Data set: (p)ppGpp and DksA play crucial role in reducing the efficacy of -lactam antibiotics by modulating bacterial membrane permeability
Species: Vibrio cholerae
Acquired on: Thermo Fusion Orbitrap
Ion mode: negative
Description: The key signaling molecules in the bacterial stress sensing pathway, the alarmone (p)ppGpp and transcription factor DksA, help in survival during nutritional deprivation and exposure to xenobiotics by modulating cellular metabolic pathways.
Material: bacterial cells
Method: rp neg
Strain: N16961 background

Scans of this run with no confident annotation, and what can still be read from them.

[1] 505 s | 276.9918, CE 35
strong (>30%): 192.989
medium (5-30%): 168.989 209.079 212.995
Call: Tentative composition C6H4F6NaO4-. This ion alone may not settle the call.

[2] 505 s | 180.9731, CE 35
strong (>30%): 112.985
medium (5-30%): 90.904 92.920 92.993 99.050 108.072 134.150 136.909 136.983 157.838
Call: Likely Trifluoroacetic acid, O=C(O)C(F)(F)F (C2HF3O2, [M-H+HCOONa]-). Class: Carboxylic acids and derivatives. This ion alone may not settle the call.

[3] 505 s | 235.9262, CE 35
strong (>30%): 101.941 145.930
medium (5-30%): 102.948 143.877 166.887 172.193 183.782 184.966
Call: Reads as inorganic or metal-containing ion.

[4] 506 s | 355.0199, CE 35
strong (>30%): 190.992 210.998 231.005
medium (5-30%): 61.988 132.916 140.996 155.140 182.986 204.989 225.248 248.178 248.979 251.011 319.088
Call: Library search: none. No formula scored well.

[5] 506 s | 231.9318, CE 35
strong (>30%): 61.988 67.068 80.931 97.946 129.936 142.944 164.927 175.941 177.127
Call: Reads as inorganic or metal-containing ion.

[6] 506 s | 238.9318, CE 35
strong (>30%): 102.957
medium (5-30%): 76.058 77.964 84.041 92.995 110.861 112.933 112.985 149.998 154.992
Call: Likely salt cluster ion: C3H3O6ClNa3-. A better scan would help confirm this.

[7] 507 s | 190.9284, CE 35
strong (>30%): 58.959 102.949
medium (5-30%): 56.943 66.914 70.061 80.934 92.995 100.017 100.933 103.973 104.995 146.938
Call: Reads as inorganic or metal-containing ion.

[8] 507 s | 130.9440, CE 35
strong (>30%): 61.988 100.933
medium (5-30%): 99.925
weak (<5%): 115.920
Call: Reads as inorganic or metal-containing ion.

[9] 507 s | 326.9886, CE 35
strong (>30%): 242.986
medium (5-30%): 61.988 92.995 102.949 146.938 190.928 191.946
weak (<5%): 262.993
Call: Reads as inorganic or metal-containing ion.

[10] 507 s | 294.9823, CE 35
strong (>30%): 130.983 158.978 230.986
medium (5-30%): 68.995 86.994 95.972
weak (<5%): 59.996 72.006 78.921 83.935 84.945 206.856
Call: Reads as inorganic or metal-containing ion.

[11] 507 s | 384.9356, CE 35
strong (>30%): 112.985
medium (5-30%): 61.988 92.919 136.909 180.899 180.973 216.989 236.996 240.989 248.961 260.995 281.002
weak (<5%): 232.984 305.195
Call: Reads as inorganic or metal-containing ion.

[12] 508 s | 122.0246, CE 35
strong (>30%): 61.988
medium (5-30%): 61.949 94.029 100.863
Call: Tentative composition C6H4NO2-. A better scan would help confirm this. Much of the strong signal is not assigned to this ion.

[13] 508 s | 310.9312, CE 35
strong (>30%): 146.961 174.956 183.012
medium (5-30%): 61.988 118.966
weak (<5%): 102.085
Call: Reads as inorganic or metal-containing ion.

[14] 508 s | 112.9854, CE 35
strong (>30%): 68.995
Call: Likely Trifluoroacetic acid, O=C(O)C(F)(F)F (C2HF3O2, [M-H]-). Class: Carboxylic acids and derivatives.
Chance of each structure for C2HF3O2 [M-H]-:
Trifluoroacetic acid, O=C(O)C(F)(F)F: 81%
none of these: 19%

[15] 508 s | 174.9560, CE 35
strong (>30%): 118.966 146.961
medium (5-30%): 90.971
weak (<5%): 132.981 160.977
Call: Likely calcium adduct ion: CaC3H3O6-.

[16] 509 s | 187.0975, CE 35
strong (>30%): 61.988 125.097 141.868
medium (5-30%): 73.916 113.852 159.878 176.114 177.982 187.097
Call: Tentative composition C9H15O4-. A better scan would help confirm this. Much of the strong signal is not assigned to this ion.

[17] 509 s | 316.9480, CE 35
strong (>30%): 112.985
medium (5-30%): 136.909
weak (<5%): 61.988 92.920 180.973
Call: Reads as inorganic or metal-containing ion.

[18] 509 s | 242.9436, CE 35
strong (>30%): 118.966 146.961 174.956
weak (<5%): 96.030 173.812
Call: Reads as inorganic or metal-containing ion. A better scan would help confirm this.

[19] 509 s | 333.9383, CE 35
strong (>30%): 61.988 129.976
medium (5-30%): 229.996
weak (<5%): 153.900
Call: Likely salt cluster ion: C4NO7F6Na2-.

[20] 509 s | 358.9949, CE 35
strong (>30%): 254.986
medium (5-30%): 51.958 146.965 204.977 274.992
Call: Reads as inorganic or metal-containing ion.

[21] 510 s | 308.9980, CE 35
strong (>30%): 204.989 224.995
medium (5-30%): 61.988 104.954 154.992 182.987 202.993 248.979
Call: Ion C7H5F7NaO4-, likely [M-H+HCOONa]- of C6H5F7O2; structure open. This ion alone may not settle the call.

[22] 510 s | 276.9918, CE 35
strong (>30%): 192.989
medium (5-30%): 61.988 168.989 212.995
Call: Tentative composition C6H4F6NaO4-. This ion alone may not settle the call.

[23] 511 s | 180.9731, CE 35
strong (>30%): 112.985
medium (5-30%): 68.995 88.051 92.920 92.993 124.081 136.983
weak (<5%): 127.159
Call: Likely Trifluoroacetic acid, O=C(O)C(F)(F)F (C2HF3O2, [M-H+HCOONa]-). Class: Carboxylic acids and derivatives. This ion alone may not settle the call.

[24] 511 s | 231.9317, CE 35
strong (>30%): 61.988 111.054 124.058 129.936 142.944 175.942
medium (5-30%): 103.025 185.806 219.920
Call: Reads as inorganic or metal-containing ion.

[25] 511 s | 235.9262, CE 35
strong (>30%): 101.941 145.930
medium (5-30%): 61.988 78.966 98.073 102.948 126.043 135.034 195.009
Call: Reads as inorganic or metal-containing ion.

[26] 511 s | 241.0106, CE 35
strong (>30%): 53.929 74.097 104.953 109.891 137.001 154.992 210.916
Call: Tentative composition C6H4F7O2-. A better scan would help confirm this. Much of the strong signal is not assigned to this ion.

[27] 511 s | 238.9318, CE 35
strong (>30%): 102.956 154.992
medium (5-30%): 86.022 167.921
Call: Likely salt cluster ion: C3H3O6ClNa3-. A better scan would help confirm this.

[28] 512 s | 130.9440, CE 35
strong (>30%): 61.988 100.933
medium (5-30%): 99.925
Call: Reads as inorganic or metal-containing ion.

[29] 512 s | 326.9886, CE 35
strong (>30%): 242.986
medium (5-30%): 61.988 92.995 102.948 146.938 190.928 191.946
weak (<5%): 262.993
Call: Reads as inorganic or metal-containing ion.
